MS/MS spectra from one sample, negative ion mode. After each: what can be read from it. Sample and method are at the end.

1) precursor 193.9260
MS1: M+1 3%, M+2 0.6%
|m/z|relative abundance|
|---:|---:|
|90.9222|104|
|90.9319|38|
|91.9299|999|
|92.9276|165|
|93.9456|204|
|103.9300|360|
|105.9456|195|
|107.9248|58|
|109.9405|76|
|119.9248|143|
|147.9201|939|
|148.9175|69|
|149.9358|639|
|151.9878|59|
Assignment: Likely inorganic or metal-containing ion. Observed at 11.5 min. Collision energy 21.5.

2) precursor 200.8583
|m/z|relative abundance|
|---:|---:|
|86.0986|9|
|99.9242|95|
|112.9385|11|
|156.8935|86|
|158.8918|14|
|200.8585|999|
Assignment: Likely inorganic or metal-containing ion. Observed at 11.5 min. Collision energy 21.5.

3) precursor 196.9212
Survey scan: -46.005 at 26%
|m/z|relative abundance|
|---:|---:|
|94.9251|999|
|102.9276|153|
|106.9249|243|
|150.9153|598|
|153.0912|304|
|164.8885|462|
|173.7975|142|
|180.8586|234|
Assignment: Likely inorganic or metal-containing ion. Observed at 11.5 min. Collision energy 21.5.

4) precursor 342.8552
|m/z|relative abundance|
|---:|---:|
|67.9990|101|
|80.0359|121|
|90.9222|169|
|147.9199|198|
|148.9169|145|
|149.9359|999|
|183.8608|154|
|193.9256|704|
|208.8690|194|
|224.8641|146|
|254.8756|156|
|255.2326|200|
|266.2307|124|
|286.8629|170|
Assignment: Likely inorganic or metal-containing ion. Observed at 11.5 min. Collision energy 21.5.

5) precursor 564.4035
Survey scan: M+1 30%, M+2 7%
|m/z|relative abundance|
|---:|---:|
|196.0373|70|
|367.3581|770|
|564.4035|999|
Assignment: Tentatively the lipid LPE 24:0 (C29H60NO7P, [M-H]-). Observed at 11.5 min. Collision energy 21.5.

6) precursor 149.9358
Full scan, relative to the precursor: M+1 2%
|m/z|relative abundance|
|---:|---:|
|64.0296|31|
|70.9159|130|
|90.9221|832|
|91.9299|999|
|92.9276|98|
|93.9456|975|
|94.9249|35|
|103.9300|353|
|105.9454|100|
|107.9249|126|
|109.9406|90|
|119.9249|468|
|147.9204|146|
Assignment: Likely inorganic or metal-containing ion. Observed at 11.6 min. Collision energy 21.5.

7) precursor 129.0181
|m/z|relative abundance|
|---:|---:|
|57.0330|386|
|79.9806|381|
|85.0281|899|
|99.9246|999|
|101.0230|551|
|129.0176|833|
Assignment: Likely inorganic or metal-containing ion. This scan alone may not settle the call. The spectrum may be mixed. Observed at 11.6 min. Collision energy 21.5.

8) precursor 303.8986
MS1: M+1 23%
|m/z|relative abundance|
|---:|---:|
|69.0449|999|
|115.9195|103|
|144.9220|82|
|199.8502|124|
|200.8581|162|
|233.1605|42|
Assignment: Likely inorganic or metal-containing ion. Observed at 11.6 min. Collision energy 21.5.

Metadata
Sample origin: Solanum lycopersicum
Mass spectrometer: Thermo Q Exactive Plus Orbitrap
Study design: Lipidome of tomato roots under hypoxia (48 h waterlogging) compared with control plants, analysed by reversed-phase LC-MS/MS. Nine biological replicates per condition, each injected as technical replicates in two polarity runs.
Sample metadata: treatment: hypoxia (48 h waterlogging); extract: isopropanol/chloroform/methanol lipid extraction; material: roots; strain: Moneymaker; method: C30 reversed phase, negative mode
Dataset: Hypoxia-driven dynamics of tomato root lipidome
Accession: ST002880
